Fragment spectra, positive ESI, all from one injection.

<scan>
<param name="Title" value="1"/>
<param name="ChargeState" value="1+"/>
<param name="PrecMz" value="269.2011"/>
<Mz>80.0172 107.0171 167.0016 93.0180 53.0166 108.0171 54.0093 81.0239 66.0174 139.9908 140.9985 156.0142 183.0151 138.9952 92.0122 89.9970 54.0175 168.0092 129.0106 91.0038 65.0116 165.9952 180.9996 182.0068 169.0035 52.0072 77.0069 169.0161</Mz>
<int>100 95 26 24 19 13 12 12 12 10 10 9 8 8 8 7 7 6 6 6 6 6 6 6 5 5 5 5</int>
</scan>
The ion is C18H25N2+. A better scan would help confirm this. Much of the strong signal is not assigned to this ion. Elutes at 107 s.

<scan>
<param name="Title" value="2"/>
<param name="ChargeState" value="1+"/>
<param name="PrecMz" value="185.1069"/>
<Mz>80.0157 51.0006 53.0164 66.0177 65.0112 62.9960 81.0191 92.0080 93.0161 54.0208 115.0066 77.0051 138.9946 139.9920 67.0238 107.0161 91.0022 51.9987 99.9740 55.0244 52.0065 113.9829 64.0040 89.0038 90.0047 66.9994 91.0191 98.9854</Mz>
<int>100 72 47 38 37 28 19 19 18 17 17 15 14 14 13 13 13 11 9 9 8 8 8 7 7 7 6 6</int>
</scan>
The ion is C12H13N2+. A better scan would help confirm this. Much of the strong signal is not assigned to this ion. Elutes at 107 s.

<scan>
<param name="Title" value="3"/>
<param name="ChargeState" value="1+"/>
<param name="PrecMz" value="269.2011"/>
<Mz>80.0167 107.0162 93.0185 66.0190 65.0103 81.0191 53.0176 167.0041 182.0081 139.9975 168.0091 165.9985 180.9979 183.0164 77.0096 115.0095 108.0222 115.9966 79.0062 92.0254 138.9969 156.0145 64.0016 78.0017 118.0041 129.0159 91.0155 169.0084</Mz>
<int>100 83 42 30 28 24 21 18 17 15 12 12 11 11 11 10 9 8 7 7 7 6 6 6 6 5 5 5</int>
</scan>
The ion is C18H25N2+. A better scan would help confirm this. Much of the strong signal is not assigned to this ion. Elutes at 109 s.

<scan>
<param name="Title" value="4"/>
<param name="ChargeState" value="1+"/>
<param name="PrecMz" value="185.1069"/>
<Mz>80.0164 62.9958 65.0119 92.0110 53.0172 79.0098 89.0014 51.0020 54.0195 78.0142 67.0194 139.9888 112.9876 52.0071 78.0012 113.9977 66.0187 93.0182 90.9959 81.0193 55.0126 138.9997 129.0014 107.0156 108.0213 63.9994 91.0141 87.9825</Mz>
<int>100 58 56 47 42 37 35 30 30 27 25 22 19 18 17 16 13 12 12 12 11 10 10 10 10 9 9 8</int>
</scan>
The ion is C12H13N2+. A better scan would help confirm this. Much of the strong signal is not assigned to this ion. Elutes at 109 s.

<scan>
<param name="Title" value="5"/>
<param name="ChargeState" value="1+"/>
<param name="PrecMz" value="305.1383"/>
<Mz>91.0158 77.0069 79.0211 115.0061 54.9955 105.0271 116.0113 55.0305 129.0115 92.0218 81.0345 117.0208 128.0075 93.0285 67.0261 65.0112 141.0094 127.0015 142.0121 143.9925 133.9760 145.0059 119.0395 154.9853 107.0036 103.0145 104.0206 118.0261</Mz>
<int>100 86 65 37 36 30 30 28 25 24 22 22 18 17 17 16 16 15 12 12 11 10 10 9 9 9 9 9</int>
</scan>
Tentative composition C17H21O5+. A better scan would help confirm this. Much of the strong signal is not assigned to this ion. Elutes at 109 s.

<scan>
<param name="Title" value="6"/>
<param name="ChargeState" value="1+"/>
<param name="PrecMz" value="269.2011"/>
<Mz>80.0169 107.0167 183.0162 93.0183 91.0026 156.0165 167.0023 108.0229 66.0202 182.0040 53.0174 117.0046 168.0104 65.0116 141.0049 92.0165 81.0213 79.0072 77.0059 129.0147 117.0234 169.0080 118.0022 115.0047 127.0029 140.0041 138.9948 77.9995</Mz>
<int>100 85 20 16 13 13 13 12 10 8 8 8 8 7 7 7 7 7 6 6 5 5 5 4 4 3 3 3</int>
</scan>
Tentative composition C18H25N2+. A better scan would help confirm this. Much of the strong signal is not assigned to this ion. Elutes at 109 s.

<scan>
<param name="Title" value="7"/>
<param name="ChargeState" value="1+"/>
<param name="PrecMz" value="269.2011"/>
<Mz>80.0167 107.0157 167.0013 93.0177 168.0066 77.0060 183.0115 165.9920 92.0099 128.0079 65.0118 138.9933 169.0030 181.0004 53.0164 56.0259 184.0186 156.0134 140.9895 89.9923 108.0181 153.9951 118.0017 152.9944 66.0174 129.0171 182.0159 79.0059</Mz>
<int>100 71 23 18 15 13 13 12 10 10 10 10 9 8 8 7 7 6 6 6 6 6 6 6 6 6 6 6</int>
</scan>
Tentative composition C18H25N2+. A better scan would help confirm this. Much of the strong signal is not assigned to this ion. Elutes at 109 s.

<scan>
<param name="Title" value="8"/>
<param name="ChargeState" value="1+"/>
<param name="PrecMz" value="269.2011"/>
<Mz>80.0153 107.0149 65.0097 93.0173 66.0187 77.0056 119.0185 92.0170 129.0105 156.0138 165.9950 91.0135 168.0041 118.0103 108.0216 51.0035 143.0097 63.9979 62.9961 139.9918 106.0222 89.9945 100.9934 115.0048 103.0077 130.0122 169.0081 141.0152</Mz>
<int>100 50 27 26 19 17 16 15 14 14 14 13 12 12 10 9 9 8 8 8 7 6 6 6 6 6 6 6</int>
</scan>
The ion is C18H25N2+. A better scan would help confirm this. Much of the strong signal is not assigned to this ion. Elutes at 110 s.

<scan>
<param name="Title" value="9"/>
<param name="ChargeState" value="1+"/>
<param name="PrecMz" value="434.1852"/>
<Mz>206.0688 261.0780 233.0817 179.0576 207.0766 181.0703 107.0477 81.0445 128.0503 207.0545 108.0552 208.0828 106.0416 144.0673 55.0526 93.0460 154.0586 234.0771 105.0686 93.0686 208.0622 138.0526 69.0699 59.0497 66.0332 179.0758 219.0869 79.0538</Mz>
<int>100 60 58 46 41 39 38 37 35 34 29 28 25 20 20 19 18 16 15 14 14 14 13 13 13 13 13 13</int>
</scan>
Low-mass fragments fit 69.0699 C5H9+, 59.0497 C3H7O+, 55.0526 C4H7+. Elutes at 111 s.

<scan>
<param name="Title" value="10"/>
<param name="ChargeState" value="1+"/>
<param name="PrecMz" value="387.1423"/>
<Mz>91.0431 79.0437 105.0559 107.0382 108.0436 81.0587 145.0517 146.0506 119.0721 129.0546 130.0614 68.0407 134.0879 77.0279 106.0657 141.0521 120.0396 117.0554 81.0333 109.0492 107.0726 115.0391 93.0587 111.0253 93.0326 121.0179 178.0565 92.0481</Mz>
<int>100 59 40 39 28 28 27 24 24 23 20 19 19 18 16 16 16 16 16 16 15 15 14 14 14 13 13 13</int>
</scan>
Tentative composition C19H24NaO7+. This ion alone may not settle the call. Much of the strong signal is not assigned to this ion. Elutes at 113 s.

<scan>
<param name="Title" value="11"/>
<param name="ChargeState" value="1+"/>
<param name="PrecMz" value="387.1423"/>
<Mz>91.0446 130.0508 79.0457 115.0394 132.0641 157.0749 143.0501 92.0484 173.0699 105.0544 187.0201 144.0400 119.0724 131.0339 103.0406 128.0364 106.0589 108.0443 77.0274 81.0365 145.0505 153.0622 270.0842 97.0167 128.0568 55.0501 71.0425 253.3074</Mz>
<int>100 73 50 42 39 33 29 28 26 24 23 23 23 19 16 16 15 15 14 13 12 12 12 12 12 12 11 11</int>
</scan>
Tentative composition C19H24NaO7+. This ion alone may not settle the call. Much of the strong signal is not assigned to this ion. Elutes at 113 s.

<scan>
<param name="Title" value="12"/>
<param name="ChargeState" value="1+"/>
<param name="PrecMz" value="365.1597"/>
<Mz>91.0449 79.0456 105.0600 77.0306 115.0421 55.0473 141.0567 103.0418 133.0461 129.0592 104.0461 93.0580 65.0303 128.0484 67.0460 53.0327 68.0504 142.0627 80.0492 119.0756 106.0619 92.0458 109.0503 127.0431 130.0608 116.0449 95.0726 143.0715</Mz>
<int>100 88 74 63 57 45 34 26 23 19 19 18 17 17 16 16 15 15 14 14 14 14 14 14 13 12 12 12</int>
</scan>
Tentative composition C19H25O7+. A better scan would help confirm this. Much of the strong signal is not assigned to this ion. Elutes at 113 s.

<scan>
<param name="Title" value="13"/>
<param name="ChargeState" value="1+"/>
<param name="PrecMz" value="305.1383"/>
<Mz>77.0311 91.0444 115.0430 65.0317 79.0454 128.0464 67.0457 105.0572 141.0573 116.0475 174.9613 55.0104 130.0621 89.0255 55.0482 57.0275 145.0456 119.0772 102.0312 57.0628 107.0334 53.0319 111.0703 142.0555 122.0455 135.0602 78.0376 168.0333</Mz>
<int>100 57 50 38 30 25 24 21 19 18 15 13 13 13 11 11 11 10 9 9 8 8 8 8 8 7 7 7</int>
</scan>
Tentative composition C17H21O5+. A better scan would help confirm this. Much of the strong signal is not assigned to this ion. Elutes at 113 s.

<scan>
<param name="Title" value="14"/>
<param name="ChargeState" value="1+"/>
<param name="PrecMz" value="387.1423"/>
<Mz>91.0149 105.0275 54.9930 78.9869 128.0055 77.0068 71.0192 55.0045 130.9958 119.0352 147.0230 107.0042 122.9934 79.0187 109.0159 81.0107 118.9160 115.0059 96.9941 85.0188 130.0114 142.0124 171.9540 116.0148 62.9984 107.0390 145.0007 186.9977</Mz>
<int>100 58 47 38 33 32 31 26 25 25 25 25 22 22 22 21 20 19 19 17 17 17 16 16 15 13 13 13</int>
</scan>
Tentative composition C19H24NaO7+. This ion alone may not settle the call. Much of the strong signal is not assigned to this ion. Elutes at 114 s.

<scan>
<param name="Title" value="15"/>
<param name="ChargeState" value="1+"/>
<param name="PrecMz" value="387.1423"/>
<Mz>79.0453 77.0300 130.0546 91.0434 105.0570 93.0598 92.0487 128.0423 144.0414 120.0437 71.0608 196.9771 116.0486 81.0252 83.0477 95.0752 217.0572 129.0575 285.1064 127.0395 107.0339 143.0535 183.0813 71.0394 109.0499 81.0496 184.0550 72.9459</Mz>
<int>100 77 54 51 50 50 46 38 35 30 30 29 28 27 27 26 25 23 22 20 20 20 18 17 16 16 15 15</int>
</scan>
Tentative composition C19H24NaO7+. This ion alone may not settle the call. Much of the strong signal is not assigned to this ion. Elutes at 114 s.

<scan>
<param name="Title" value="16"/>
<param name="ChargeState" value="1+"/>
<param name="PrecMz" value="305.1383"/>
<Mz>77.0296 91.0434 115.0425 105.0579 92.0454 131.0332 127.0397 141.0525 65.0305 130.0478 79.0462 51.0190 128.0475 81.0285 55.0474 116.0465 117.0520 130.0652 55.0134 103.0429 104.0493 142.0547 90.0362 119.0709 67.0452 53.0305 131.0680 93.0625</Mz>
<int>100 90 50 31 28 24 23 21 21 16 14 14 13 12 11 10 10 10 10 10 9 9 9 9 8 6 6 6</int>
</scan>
Tentative composition C17H21O5+. A better scan would help confirm this. Much of the strong signal is not assigned to this ion. Elutes at 114 s.

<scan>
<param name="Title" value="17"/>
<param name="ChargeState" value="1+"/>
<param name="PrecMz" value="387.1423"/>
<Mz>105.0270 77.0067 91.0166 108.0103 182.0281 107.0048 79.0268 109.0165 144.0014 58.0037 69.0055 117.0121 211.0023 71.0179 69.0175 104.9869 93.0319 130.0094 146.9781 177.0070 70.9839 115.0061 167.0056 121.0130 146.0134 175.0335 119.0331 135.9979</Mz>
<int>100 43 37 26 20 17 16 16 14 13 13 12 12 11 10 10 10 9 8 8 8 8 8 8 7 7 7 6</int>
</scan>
Tentative composition C19H24NaO7+. This ion alone may not settle the call. Much of the strong signal is not assigned to this ion. Elutes at 114 s.

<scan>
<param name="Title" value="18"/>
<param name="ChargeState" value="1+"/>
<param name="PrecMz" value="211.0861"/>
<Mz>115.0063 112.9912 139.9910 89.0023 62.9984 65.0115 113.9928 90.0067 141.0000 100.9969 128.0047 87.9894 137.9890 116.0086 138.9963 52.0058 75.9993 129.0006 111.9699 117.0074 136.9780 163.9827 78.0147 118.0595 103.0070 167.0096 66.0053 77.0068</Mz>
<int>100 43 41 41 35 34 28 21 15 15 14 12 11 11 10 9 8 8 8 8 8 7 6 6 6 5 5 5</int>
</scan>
Tentative composition C13H11N2O+. A better scan would help confirm this. Much of the strong signal is not assigned to this ion. Elutes at 115 s.

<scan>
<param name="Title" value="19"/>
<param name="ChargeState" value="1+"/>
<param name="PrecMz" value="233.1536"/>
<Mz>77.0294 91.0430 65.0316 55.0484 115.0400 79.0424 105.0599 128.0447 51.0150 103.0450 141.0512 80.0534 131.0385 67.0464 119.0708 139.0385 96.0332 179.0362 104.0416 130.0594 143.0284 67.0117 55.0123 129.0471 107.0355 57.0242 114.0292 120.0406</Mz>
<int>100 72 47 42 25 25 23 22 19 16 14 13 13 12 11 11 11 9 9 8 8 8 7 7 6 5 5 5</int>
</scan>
Tentative composition C15H21O2+. A better scan would help confirm this. Much of the strong signal is not assigned to this ion. Elutes at 115 s.

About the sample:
Species: Antarctic bacteria
MS platform: Agilent QTOF
Preparation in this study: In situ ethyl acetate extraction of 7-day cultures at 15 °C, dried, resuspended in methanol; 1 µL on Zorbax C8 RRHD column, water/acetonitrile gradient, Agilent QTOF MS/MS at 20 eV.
Run details: medium: ISP2
Project: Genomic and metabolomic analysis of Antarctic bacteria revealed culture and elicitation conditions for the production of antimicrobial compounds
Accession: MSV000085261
